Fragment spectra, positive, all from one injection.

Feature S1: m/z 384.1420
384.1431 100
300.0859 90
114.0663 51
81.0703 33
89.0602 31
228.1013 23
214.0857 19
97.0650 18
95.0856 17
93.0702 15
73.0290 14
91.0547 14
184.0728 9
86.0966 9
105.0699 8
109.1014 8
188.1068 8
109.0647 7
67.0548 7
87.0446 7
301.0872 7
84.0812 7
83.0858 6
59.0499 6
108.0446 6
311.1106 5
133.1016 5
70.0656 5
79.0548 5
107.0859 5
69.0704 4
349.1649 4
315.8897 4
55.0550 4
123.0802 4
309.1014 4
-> Fragments with one fitting formula: 133.1016 C10H13+, 114.0663 C4H8N3O+, 109.1014 C8H13+, 108.0446 C6H6NO+, 107.0859 C8H11+, 105.0699 C8H9+, 97.0650 C6H9O+, 95.0856 C7H11+, 93.0702 C7H9+, 91.0547 C7H7+, 89.0602 C4H9O2+, 87.0446 C4H7O2+, 86.0966 C5H12N+, 84.0812 C5H10N+, 83.0858 C6H11+, 81.0703 C6H9+, 79.0548 C6H7+, 73.0290 C3H5O2+, 70.0656 C4H8N+, 67.0548 C5H7+, 59.0499 C3H7O+. Commonly read as 91.0547 (benzyl or tropylium), 89.0602 (polyethylene glycol unit), though other structures fit. RT = 2.4 min

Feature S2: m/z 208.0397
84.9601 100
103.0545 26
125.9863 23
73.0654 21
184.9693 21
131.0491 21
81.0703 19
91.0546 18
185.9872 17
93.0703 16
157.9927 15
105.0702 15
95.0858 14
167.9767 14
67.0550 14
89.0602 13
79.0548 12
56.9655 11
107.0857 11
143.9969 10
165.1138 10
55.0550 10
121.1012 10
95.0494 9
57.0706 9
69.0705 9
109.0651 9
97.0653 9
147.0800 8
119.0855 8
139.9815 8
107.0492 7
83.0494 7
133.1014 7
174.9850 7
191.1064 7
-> Fragments with one fitting formula: 89.0602 C4H9O2+, 73.0654 C4H9O+, 69.0705 C5H9+, 67.0550 C5H7+, 57.0706 C4H9+, 55.0550 C4H7+. RT = 2.4 min

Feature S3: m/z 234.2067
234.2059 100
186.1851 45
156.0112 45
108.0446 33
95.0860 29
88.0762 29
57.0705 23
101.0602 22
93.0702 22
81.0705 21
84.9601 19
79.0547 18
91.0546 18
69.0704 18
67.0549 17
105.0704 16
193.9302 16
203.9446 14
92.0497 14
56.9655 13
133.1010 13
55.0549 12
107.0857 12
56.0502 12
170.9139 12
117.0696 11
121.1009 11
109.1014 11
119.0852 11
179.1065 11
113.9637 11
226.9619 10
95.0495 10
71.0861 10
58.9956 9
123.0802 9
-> Tentative composition C12H28NO3+. Another ion of the same compound would help confirm this. Estimated probability 0.79. RT = 2.4 min.
Peaks: 55.0549 C4H7+ | 56.0502 C3H6N+ | 57.0705 C4H9+ | 67.0549 C5H7+ | 69.0704 C5H9+ | 71.0861 C5H11+ | 79.0547 C6H7+ | 81.0705 C6H9+ | 88.0762 C4H10NO+ | 91.0546 C7H7+ | 93.0702 C7H9+ | 95.0495 C6H7O+ | 95.0860 C7H11+ | 101.0602 C5H9O2+ | 105.0704 C8H9+ | 107.0857 C8H11+ | 109.1014 C8H13+ | 119.0852 C9H11+ | 121.1009 C9H13+ | 123.0802 C8H11O+ | 186.1851 C11H24NO+ | 234.2059 C12H28NO3+ precursor

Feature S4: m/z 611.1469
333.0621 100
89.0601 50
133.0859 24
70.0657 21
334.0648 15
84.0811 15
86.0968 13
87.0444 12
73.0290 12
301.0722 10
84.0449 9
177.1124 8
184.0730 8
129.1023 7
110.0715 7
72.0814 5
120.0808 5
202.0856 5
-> Fragments with one fitting formula: 129.1023 C6H13N2O+, 110.0715 C5H8N3+, 89.0601 C4H9O2+, 87.0444 C4H7O2+, 86.0968 C5H12N+, 84.0811 C5H10N+, 84.0449 C4H6NO+, 73.0290 C3H5O2+, 72.0814 C4H10N+, 70.0657 C4H8N+. Commonly read as 89.0601 (polyethylene glycol unit), 70.0657 (proline immonium), though other structures fit. RT = 2.4 min

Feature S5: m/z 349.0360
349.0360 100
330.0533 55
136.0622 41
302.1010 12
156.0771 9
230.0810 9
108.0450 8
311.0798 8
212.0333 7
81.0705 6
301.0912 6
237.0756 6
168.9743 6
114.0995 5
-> Tentative composition C12H14KN4O4S+. This scan alone may not settle the call. RT = 2.4 min

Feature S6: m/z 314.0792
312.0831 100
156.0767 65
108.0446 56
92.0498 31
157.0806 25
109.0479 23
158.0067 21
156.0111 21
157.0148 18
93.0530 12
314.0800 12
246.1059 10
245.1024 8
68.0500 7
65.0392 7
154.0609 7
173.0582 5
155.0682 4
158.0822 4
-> Fragments with one fitting formula: 156.0767 C6H10N3O2+, 154.0609 C6H8N3O2+, 108.0446 C6H6NO+, 92.0498 C6H6N+, 68.0500 C4H6N+, 65.0392 C5H5+. RT = 2.4 min

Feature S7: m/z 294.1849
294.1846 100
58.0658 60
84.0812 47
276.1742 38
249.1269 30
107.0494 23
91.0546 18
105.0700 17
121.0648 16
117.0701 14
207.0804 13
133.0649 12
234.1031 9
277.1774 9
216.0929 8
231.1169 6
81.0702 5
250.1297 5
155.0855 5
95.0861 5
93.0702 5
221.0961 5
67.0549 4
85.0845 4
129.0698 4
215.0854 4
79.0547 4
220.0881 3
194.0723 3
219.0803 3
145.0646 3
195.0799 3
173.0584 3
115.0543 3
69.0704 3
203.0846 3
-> Likely Amitriptylinoxide, C[N+](C)([O-])CCC=C1c2ccccc2CCc2ccccc21 (C20H23NO, [M+H]+). This scan alone may not settle the call. Estimated probability 0.71. RT = 2.4 min.
Peaks: 58.0658 C3H8N+ dimethyliminium | 67.0549 C5H7+ | 69.0704 C5H9+ | 79.0547 C6H7+ | 81.0702 C6H9+ | 84.0812 C5H10N+ | 91.0546 C7H7+ benzyl/tropylium | 93.0702 C7H9+ | 95.0861 C7H11+ | 105.0700 C8H9+ | 107.0494 C7H7O+ | 115.0543 C9H7+ | 117.0701 C9H9+ | 121.0648 C8H9O+ | 129.0698 C10H9+ | 133.0649 C9H9O+ | 145.0646 C10H9O+ | 155.0855 C12H11+ | 207.0804 C15H11O+ | 221.0961 C16H13O+ | 231.1169 C18H15+ | 276.1742 C20H22N+ | 294.1846 C20H24NO+ precursor
Possible structures for C20H23NO [M+H]+ (probability): Amitriptylinoxide, C[N+](C)([O-])CCC=C1c2ccccc2CCc2ccccc21 71% | not listed 29%

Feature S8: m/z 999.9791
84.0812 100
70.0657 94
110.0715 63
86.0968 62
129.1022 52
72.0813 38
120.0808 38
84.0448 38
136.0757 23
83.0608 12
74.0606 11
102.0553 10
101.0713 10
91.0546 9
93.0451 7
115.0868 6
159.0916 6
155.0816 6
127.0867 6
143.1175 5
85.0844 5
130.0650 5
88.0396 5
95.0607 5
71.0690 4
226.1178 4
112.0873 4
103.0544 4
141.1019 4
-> Fragments with one fitting formula: 159.0916 C10H11N2+, 155.0816 C7H11N2O2+, 130.0650 C9H8N+, 127.0867 C6H11N2O+, 120.0808 C8H10N+, 115.0868 C5H11N2O+, 110.0715 C5H8N3+, 102.0553 C4H8NO2+, 101.0713 C4H9N2O+, 93.0451 C5H5N2+, 91.0546 C7H7+, 86.0968 C5H12N+, 84.0812 C5H10N+, 84.0448 C4H6NO+, 83.0608 C4H7N2+, 74.0606 C3H8NO+, 72.0813 C4H10N+, 70.0657 C4H8N+. Commonly read as 120.0808 (phenylalanine immonium), 110.0715 (histidine immonium), 86.0968 (leucine or isoleucine immonium), though other structures fit. RT = 2.4 min

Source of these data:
Organism: Mus musculus
Instrument: Q Exactive
Sample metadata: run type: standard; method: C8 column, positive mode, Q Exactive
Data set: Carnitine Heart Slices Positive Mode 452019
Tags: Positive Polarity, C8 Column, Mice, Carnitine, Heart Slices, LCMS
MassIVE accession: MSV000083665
